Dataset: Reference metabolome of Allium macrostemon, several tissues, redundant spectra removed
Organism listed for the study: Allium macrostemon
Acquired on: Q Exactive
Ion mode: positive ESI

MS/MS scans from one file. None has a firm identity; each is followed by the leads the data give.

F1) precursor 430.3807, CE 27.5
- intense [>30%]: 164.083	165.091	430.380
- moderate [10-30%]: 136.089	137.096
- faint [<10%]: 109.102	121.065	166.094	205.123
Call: Fragments with one fitting formula: 165.091 C10H13O2+, 137.096 C9H13O+, 121.065 C8H9O+. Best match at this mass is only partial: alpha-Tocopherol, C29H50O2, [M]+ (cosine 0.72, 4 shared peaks).

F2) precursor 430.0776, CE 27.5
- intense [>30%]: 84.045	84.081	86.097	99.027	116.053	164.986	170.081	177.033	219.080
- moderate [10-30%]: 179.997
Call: Fragments with one fitting formula: 170.081 C8H12NO3+.

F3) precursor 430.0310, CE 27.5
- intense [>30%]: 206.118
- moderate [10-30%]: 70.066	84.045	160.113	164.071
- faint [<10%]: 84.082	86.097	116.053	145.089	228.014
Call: Fragments with one fitting formula: 160.113 C11H14N+, 86.097 C5H12N+.

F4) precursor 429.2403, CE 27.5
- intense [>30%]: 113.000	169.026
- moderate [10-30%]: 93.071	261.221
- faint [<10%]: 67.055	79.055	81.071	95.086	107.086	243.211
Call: Ranked ion formulas (unconfirmed): C22H38O6P+ 0.60; C27H34NaO3+ 0.09. The first would be C22H37O6P as [M+H]+. If C22H38O6P+: fragments: 261.221 C18H29O+, 243.211 C18H27+, 169.026 C4H10O5P+, 113.000 CH6O4P+, 107.086 C8H11+, 95.086 C7H11+, 93.071 C7H9+, 81.071 C6H9+, 79.055 C6H7+, 67.055 C5H7+.

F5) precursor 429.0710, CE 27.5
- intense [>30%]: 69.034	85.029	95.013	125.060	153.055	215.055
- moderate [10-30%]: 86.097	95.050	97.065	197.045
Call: Fragments with one fitting formula: 153.055 C8H9O3+, 125.060 C7H9O2+, 97.065 C6H9O+, 95.050 C6H7O+, 95.013 C5H3O2+. Ranked ion formulas (unconfirmed): C15H17N4O9S+ 0.27.

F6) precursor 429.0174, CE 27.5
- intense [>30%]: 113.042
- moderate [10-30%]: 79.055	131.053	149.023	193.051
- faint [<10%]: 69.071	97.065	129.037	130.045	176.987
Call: Fragments with one fitting formula: 97.065 C6H9O+. Ranked ion formulas (unconfirmed): C14H13N4O8S2+ 0.46.

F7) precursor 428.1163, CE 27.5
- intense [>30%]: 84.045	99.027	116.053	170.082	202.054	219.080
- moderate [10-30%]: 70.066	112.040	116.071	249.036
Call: Fragments with one fitting formula: 170.082 C8H12NO3+, 116.071 C5H10NO2+, 112.040 C5H6NO2+.

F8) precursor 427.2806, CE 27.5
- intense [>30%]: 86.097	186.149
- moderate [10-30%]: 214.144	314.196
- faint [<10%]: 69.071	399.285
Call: Ion C22H39N2O6+, likely [M+H]+ of C22H38N2O6; structure open.
Annotated peaks: m/z 399.285 C21H39N2O5+ | m/z 314.196 C16H28NO5+ | m/z 214.144 C11H20NO3+ | m/z 186.149 C10H20NO2+ | m/z 86.097 C5H12N+ | m/z 69.071 C5H9+
Ranked candidates for C22H38N2O6 [M+H]+: Angolide, CCC(C)C1N=C(O)C(C(C)C)OC(=O)C(C(C)CC)N=C(O)C(C(C)C)OC1=O (0.43) | CC(C)C1OC(=O)C(C(C)C)N(C)C(=O)C(C(C)C)OC(=O)C(C(C)C)N(C)C1=O (0.16) | none of these (0.41)
